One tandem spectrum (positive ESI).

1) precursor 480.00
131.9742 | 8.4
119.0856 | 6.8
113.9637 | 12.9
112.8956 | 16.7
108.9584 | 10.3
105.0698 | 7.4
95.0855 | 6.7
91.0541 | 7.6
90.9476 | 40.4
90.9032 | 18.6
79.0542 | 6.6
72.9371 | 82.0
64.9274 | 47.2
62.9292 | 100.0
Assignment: Likely inorganic or metal-containing ion. This scan alone may not settle the call. Confidence 0.78. It comes off at 1441 s.

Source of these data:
Source given for the study: Water
Preparation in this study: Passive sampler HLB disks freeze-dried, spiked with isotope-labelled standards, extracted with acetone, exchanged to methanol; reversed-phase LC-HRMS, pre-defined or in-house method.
Material: drinking water passive sampler extract
Method: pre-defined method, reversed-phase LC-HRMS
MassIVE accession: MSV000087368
